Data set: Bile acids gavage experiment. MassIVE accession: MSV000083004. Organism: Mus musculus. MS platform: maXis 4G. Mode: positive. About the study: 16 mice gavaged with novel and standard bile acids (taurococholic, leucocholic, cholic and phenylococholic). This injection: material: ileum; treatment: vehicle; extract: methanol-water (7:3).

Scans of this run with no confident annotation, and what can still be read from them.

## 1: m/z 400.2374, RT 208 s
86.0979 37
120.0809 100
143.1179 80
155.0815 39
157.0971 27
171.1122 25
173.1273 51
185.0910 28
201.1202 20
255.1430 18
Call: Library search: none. No confident formula. Small ions: 120.0809 C8H10N+. Possible markers: 120.0809 (phenylalanine immonium).

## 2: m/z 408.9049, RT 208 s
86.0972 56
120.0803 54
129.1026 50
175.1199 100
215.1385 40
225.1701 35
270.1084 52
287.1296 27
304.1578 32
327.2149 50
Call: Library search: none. No confident formula. Small ions: 129.1026 C6H13N2O+, 120.0803 C8H10N+, 86.0972 C5H12N+. Possible markers: 120.0803 (phenylalanine immonium), 86.0972 (leucine or isoleucine immonium).

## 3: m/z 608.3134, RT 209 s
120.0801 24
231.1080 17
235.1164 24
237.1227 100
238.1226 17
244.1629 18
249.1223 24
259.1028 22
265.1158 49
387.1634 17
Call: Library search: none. No confident formula. Small ions: 120.0801 C8H10N+. Possible markers: 120.0801 (phenylalanine immonium).

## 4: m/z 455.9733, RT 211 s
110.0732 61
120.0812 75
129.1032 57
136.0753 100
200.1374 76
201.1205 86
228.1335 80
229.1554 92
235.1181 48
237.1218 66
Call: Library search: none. No confident formula. Small ions: 129.1032 C6H13N2O+, 120.0812 C8H10N+. Possible markers: 120.0812 (phenylalanine immonium).

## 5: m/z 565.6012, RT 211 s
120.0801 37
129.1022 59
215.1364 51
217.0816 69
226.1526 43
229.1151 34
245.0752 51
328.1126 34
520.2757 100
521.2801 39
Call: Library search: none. No confident formula. Small ions: 120.0801 C8H10N+. Possible markers: 120.0801 (phenylalanine immonium).

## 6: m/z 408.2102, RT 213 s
86.0978 51
120.0803 100 C8H10N+
129.1029 29 C6H13N2O+
130.0667 25
159.0923 44 C10H11N2+
166.0868 34 C9H12NO2+
215.1375 83
231.1095 41
243.1356 26 C14H17N3O+•
277.1175 36 C14H17N2O4+ (loss of C6H13NO2)
Call: C20H30N3O6+; most likely C20H29N3O6 as [M+H]+. No structure assigned. (p = 0.80).
Candidates for C20H29N3O6 [M+H]+, with the chance of each: Glu-Ile-Phe, CCC(C)C(NC(=O)C(N)CCC(=O)O)C(=O)NC(Cc1ccccc1)C(=O)O: 0.16 | Leu-Glu-Phe, CC(C)CC(N)C(=O)NC(CCC(=O)O)C(=O)NC(Cc1ccccc1)C(=O)O: 0.13 | Glu-Leu-Phe, CC(C)CC(NC(=O)C(N)CCC(=O)O)C(=O)NC(Cc1ccccc1)C(=O)O: 0.08 | Phe-Glu-Ile, CCC(C)C(NC(=O)C(CCC(=O)O)NC(=O)C(N)Cc1ccccc1)C(=O)O: 0.04 | Ile-Glu-Phe, CCC(C)C(N)C(=O)NC(CCC(=O)O)C(=O)NC(Cc1ccccc1)C(=O)O: 0.03 | not listed: 0.56

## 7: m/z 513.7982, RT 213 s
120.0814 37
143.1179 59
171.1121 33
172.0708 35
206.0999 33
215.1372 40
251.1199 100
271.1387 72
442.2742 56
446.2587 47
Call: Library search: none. No confident formula. Small ions: 172.0708 C6H10N3O3+, 120.0814 C8H10N+. Possible markers: 120.0814 (phenylalanine immonium).

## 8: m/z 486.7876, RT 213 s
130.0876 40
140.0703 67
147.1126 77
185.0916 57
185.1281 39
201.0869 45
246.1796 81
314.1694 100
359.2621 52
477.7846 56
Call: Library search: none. No confident formula. Small ions: 147.1126 C6H15N2O2+.

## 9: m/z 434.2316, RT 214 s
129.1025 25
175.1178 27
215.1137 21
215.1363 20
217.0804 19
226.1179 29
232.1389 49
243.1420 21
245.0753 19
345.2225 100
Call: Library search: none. No confident formula. Small ions: 129.1025 C6H13N2O+.

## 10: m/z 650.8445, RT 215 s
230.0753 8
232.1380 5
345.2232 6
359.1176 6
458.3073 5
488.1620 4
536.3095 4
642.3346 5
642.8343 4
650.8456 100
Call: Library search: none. No confident formula.

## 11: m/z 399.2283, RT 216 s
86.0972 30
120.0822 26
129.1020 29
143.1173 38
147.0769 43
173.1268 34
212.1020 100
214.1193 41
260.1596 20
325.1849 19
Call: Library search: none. No confident formula. Small ions: 86.0972 C5H12N+. Possible markers: 86.0972 (leucine or isoleucine immonium).

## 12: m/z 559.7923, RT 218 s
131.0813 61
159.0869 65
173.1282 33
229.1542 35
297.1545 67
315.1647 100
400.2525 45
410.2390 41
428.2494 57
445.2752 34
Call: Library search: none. No confident formula. Small ions: 131.0813 C5H11N2O2+.

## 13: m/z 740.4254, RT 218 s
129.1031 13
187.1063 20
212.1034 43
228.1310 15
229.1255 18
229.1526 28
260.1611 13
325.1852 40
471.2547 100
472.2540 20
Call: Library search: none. No confident formula. Small ions: 129.1031 C6H13N2O+.

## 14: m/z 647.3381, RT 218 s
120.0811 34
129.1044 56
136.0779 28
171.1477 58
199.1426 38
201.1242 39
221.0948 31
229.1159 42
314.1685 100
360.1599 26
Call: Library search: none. No confident formula. Small ions: 120.0811 C8H10N+. Possible markers: 120.0811 (phenylalanine immonium).

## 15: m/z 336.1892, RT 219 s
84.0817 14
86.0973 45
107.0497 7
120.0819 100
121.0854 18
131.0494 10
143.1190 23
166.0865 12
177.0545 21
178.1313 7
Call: Best ion formula, uncertain: C17H26N3O4+.

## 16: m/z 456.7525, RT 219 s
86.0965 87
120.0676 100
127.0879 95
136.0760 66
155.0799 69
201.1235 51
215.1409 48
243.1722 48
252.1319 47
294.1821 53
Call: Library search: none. No confident formula. Small ions: 136.0760 C8H10NO+, 86.0965 C5H12N+. Possible markers: 136.0760 (tyrosine immonium), 86.0965 (leucine or isoleucine immonium).

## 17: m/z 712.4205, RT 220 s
129.1038 12
155.0820 19 C7H11N2O2+
201.1213 16
243.1335 12 C11H19N2O4+
284.1224 65
285.1222 15
369.2141 13
397.2074 20
486.2529 100
487.2574 27
Call: C33H58N7O10+; most likely C33H57N7O10 as [M+H]+. No structure assigned. (p = 0.88)

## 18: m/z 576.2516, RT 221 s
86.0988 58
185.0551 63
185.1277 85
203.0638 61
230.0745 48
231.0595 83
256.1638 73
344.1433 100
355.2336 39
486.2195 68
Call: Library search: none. No confident formula.

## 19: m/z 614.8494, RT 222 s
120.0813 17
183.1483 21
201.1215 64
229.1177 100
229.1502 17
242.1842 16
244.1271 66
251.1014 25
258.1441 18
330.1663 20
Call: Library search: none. No confident formula. Small ions: 120.0813 C8H10N+. Possible markers: 120.0813 (phenylalanine immonium).

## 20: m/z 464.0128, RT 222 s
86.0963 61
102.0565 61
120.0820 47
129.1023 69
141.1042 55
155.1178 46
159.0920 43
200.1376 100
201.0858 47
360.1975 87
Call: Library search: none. No confident formula. Small ions: 86.0963 C5H12N+. Possible markers: 86.0963 (leucine or isoleucine immonium).

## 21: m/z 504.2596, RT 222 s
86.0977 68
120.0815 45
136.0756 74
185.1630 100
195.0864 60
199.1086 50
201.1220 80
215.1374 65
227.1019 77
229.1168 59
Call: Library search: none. No confident formula. Small ions: 120.0815 C8H10N+. Possible markers: 120.0815 (phenylalanine immonium).

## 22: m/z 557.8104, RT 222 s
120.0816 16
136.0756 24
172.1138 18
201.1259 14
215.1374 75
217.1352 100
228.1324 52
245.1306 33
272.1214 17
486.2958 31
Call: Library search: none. No confident formula. Small ions: 120.0816 C8H10N+. Possible markers: 120.0816 (phenylalanine immonium).

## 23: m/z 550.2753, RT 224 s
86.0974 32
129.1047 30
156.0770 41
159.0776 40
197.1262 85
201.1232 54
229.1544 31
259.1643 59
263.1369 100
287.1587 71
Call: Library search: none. No confident formula.

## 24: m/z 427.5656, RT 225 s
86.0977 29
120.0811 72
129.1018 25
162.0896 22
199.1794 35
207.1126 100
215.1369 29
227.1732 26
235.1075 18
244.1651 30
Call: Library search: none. No confident formula. Small ions: 120.0811 C8H10N+. Possible markers: 120.0811 (phenylalanine immonium).

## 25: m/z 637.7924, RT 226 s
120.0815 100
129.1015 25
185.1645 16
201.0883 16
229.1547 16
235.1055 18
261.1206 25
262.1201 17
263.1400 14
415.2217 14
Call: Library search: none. No confident formula. Small ions: 120.0815 C8H10N+. Possible markers: 120.0815 (phenylalanine immonium).

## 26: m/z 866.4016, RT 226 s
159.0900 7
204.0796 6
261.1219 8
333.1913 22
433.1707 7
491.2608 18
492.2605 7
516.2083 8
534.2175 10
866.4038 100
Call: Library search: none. No confident formula.

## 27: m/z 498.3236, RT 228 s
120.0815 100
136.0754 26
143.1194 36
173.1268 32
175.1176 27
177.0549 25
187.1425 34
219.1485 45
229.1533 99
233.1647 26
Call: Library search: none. No confident formula. Small ions: 120.0815 C8H10N+. Possible markers: 120.0815 (phenylalanine immonium).

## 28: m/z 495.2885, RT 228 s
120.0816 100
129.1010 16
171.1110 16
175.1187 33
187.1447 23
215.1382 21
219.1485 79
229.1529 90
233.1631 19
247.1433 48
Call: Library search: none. No confident formula. Small ions: 120.0816 C8H10N+. Possible markers: 120.0816 (phenylalanine immonium).

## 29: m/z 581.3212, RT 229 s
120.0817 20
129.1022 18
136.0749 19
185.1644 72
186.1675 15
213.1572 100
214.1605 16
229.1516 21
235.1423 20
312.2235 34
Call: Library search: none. No confident formula. Small ions: 120.0817 C8H10N+. Possible markers: 120.0817 (phenylalanine immonium).

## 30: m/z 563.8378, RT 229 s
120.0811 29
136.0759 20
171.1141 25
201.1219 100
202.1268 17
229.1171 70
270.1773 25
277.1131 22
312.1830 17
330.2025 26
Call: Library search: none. No confident formula. Small ions: 136.0759 C8H10NO+, 120.0811 C8H10N+. Possible markers: 136.0759 (tyrosine immonium), 120.0811 (phenylalanine immonium).

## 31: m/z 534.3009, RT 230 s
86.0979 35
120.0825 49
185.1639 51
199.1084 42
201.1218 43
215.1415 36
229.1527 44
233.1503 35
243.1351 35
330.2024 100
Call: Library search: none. No confident formula.

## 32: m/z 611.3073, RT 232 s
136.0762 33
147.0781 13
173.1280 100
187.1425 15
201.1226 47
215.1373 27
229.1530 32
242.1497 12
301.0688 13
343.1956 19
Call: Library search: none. No confident formula. Small ions: 136.0762 C8H10NO+. Possible markers: 136.0762 (tyrosine immonium).

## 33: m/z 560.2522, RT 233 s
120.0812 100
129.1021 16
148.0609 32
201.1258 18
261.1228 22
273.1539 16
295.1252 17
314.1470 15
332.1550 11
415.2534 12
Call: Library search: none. No confident formula. Small ions: 120.0812 C8H10N+. Possible markers: 120.0812 (phenylalanine immonium).

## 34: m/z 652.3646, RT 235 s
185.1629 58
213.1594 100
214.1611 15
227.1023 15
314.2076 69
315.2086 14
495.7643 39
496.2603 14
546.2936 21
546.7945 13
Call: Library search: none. No confident formula.
